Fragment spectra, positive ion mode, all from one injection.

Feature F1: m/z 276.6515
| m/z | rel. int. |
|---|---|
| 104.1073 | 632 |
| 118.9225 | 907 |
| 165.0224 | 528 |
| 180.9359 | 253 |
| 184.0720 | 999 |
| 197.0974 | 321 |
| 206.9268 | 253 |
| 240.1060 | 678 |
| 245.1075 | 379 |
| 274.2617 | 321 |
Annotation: Not annotated. Elutes at 4.3 min.

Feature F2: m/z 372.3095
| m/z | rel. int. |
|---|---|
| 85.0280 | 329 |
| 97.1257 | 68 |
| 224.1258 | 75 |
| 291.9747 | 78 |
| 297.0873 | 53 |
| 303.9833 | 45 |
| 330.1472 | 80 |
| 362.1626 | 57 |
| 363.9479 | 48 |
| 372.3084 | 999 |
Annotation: The ion is C21H42NO4+. This scan alone may not settle the call. Elutes at 4.0 min.

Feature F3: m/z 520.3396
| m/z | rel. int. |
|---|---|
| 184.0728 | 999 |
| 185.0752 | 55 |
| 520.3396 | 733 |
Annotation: Likely formula C26H50NO7P ([M+H]+, ion C26H51NO7P+). (p = 0.97). Elutes at 4.0 min.
Annotated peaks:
  184.0728: C5H15NO4P+
  520.3396: C26H51NO7P+ precursor

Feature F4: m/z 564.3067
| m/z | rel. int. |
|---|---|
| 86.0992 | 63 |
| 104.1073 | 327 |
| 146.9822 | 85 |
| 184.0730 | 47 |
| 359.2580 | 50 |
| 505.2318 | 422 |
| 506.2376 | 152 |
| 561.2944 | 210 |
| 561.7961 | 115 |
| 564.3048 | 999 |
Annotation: Tentatively the lipid LPC 20:5 (C28H48NO7P, [M+Na]+). (p = 0.66). Elutes at 3.8 min.
Annotated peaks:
  104.1073: C5H14NO+
  359.2580: C23H35O3+
  505.2318: C25H39NaO7P+ (loss of C3H9N)

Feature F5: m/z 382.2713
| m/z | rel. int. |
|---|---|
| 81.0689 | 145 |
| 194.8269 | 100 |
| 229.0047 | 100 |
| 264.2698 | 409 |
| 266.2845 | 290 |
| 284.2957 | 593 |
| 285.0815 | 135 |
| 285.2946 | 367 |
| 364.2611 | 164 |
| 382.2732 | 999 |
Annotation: By mass alone: 81.0689 C6H9+. Elutes at 3.8 min.

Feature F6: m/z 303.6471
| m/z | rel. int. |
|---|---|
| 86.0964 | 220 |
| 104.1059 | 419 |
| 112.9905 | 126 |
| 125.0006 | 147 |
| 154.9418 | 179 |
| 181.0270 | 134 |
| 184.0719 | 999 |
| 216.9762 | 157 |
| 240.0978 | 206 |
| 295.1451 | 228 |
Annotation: By mass alone: 86.0964 C5H12N+. Elutes at 4.2 min.

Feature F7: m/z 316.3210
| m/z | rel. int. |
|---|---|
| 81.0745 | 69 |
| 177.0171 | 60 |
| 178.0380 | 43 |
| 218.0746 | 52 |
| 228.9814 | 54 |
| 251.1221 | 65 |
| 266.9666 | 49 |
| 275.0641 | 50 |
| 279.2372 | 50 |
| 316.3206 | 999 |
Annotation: Ion formula probably C19H42NO2+. This scan alone may not settle the call. Elutes at 3.9 min.

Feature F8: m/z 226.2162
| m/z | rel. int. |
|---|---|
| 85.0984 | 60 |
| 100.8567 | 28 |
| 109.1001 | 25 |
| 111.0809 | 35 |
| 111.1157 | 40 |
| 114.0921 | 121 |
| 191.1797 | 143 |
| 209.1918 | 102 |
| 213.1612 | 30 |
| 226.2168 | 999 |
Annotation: Likely formula C14H27NO ([M+H]+, ion C14H28NO+). Elutes at 4.4 min.

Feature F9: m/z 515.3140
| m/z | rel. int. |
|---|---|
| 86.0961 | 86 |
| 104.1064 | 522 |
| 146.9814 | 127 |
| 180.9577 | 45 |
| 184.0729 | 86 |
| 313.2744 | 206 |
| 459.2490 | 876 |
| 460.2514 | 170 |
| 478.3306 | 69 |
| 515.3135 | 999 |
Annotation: Ion formula probably C26H47N2O6S+. This ion alone may not settle the call. (p = 0.66). Elutes at 4.4 min.
Annotated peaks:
  86.0961: C5H12N+
  104.1064: C5H14NO+
  313.2744: C22H35N+•
  459.2490: C22H39N2O6S+ (loss of C4H8)
  515.3135: C26H47N2O6S+ precursor

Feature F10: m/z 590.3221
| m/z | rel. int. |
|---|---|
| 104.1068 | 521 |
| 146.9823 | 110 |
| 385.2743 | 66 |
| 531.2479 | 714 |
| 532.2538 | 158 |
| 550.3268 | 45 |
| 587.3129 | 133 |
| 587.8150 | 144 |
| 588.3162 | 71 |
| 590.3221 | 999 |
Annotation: Probably LPC 22:6, C30H50NO7P, as [M+Na]+. (p = 0.89). Elutes at 4.2 min.
Annotated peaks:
  104.1068: C5H14NO+
  531.2479: C27H41NaO7P+ (loss of C3H9N)
  590.3221: C30H50NNaO7P+ precursor

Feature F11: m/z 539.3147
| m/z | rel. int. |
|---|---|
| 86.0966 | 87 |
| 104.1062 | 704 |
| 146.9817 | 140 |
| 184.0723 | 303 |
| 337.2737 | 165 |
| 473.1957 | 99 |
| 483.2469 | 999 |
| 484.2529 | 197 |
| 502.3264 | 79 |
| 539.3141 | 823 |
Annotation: By mass alone: 104.1062 C5H14NO+, 86.0966 C5H12N+. Possible markers: 104.1062 (choline). Elutes at 4.1 min.

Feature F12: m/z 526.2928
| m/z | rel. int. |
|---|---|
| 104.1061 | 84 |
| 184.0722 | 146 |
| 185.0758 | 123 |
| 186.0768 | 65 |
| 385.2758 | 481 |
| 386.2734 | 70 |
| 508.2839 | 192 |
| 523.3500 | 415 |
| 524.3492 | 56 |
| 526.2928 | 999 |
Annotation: The ion is C27H45NO7P+. This scan alone may not settle the call. Elutes at 4.2 min.

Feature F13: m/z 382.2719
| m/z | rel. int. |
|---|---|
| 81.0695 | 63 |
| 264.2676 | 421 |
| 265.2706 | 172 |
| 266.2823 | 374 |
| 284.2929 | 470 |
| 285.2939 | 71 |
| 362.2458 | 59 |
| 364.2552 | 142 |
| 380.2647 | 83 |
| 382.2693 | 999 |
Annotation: Ion formula probably C18H41NO5P+. This scan alone may not settle the call. Elutes at 3.8 min.

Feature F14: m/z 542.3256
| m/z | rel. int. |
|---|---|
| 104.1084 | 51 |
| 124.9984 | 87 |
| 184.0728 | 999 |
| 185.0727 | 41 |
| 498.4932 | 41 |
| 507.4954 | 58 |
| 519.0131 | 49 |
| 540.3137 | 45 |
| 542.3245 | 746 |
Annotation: Likely formula C28H48NO7P ([M+H]+, ion C28H49NO7P+). Class: Glycerophospholipids. This scan alone may not settle the call. (p = 0.74). Elutes at 3.7 min.
Annotated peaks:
  124.9984: C2H6O4P+
  184.0728: C5H15NO4P+
  542.3245: C28H49NO7P+ precursor

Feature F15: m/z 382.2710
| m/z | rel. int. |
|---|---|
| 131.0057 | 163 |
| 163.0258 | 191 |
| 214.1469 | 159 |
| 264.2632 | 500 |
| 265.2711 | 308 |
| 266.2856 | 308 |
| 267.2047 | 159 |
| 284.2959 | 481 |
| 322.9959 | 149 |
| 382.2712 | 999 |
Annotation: Ion formula probably C18H41NO5P+. Elutes at 3.8 min.

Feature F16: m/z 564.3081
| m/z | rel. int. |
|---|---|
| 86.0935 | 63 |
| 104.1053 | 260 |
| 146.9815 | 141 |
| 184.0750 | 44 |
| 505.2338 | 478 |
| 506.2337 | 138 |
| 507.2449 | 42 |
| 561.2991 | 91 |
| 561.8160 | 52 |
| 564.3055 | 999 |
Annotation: The ion is C28H48NNaO7P+. This ion alone may not settle the call. Elutes at 3.8 min.

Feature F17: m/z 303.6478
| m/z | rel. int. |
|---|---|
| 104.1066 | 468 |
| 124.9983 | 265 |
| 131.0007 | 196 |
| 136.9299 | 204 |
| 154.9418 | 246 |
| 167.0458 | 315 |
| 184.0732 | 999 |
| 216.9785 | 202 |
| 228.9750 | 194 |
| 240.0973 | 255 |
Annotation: Unknown. Elutes at 4.2 min.

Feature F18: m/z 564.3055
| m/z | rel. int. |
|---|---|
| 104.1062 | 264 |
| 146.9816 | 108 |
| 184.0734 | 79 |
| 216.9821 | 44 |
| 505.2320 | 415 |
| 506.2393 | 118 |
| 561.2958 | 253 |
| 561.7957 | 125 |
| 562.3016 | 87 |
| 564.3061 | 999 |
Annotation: Tentatively the lipid LPC 20:5 (C28H48NO7P, [M+Na]+). (p = 0.65). Elutes at 3.8 min.
Annotated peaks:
  104.1062: C5H14NO+
  146.9816: C2H5NaO4P+
  505.2320: C25H39NaO7P+ (loss of C3H9N)
  506.2393: C25H40NaO7P+•

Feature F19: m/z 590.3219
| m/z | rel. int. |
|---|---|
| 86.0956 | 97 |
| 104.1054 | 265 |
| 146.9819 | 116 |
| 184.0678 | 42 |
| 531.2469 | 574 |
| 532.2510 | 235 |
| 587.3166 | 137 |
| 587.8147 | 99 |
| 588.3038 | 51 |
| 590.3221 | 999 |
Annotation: Tentatively the lipid LPC 22:6 (C30H50NO7P, [M+Na]+). This scan alone may not settle the call. (p = 0.58). Elutes at 4.2 min.
Annotated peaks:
  86.0956: C5H12N+
  146.9819: C2H5NaO4P+
  531.2469: C27H41NaO7P+ (loss of C3H9N)
  590.3221: C30H50NNaO7P+ precursor

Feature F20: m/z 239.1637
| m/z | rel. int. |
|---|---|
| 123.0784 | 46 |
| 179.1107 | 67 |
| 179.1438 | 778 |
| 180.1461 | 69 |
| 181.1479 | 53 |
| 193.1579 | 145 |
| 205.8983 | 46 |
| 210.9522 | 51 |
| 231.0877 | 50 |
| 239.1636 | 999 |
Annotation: Ion formula probably C14H23O3+. This scan alone may not settle the call. Elutes at 4.4 min.

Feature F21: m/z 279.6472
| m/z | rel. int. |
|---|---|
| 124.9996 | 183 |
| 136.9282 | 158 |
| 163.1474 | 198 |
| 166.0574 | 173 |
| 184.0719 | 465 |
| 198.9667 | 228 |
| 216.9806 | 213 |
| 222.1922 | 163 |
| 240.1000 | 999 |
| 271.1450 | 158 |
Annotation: No confident match or formula. Elutes at 4.1 min.

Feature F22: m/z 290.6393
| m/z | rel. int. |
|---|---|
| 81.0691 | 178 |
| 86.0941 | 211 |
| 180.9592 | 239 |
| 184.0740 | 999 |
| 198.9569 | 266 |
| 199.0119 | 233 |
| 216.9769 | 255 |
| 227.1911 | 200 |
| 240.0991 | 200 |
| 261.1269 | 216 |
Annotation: By mass alone: 81.0691 C6H9+. Elutes at 3.8 min.

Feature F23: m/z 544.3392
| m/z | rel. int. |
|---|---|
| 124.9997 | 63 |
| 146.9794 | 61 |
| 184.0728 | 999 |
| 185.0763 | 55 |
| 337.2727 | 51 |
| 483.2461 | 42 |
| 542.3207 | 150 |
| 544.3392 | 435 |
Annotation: Likely formula C28H50NO7P ([M+H]+, ion C28H51NO7P+). Class: Glycerophospholipids. (p = 0.95). Elutes at 4.0 min.
Annotated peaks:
  124.9997: C2H6O4P+
  184.0728: C5H15NO4P+
  337.2727: C21H37O3+
  544.3392: C28H51NO7P+ precursor

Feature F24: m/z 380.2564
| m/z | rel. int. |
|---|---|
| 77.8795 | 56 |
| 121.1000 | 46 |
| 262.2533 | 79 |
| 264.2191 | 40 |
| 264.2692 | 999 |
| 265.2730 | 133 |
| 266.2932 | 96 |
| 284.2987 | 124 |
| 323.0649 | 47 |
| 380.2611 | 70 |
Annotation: The ion is C18H39NO5P+. Much of the strong signal is not assigned to this ion. Elutes at 3.7 min.

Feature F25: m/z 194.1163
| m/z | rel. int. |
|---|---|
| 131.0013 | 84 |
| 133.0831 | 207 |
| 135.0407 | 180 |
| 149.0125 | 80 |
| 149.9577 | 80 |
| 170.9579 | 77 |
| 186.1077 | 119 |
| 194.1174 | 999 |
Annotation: Ion formula probably C11H16NO2+. This scan alone may not settle the call. Elutes at 4.3 min.

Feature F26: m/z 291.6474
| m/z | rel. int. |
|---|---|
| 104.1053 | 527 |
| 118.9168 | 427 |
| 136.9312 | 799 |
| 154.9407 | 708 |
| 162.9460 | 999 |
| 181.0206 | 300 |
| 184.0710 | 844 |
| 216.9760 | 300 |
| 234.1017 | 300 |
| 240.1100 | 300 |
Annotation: Not annotated. Elutes at 4.2 min.

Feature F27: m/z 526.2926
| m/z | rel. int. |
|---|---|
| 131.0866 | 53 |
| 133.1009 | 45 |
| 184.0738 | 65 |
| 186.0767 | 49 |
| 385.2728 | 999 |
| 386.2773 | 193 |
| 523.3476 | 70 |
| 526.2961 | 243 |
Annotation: The ion is C27H45NO7P+. This scan alone may not settle the call. (p = 0.97). Elutes at 4.0 min.
Annotated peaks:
  133.1009: C10H13+
  385.2728: C25H37O3+

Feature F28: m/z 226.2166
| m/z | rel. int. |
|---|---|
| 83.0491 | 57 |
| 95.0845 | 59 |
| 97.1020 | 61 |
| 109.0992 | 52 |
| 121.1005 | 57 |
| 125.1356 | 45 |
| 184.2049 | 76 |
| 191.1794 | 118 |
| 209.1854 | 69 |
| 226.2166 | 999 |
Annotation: Likely formula C14H27NO ([M+H]+, ion C14H28NO+). Elutes at 4.4 min.

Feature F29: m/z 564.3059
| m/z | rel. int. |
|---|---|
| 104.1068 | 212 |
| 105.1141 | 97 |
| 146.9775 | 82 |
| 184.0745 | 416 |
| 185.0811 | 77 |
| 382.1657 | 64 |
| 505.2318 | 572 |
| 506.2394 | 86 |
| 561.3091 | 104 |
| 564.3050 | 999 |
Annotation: Probably LPC 20:5, C28H48NO7P, as [M+Na]+. (p = 0.79). Elutes at 3.9 min.
Annotated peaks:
  104.1068: C5H14NO+
  184.0745: C12H10NO+
  505.2318: C25H39NaO7P+ (loss of C3H9N)
  506.2394: C25H40NaO7P+•
  564.3050: C28H48NNaO7P+ precursor

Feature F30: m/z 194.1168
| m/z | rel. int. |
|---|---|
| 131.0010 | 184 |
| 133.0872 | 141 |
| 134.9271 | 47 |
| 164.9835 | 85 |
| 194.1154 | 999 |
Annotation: Ion formula probably C11H16NO2+. This scan alone may not settle the call. Elutes at 4.4 min.

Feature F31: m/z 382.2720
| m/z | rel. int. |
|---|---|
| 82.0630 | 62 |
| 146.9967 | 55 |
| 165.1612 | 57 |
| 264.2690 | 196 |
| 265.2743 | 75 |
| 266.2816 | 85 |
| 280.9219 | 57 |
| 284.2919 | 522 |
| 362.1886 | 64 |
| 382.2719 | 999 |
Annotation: Ion formula probably C18H41NO5P+. Elutes at 3.8 min.

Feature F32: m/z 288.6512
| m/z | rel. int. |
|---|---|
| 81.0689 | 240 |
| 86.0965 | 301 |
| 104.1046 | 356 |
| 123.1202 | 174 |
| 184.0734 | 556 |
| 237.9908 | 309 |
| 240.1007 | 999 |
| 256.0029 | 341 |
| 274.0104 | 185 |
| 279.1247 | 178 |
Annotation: By mass alone: 86.0965 C5H12N+, 81.0689 C6H9+. Elutes at 4.1 min.

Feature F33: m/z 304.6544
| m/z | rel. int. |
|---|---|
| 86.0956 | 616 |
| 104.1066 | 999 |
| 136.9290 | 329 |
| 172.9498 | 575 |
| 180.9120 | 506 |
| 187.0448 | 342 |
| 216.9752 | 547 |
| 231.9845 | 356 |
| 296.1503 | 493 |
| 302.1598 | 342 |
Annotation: By mass alone: 104.1066 C5H14NO+, 86.0956 C5H12N+. Possible markers: 104.1066 (choline), 86.0956 (leucine or isoleucine immonium). Elutes at 4.4 min.

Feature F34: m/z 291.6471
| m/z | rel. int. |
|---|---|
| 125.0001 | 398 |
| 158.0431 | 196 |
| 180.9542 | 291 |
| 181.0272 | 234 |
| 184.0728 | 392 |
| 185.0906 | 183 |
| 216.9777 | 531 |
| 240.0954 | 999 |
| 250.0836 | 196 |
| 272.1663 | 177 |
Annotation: Not annotated. Elutes at 4.1 min.

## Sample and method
Organism: Mus musculus
Acquired on: maXis
Dataset: CalTech murine model autism study
Accession: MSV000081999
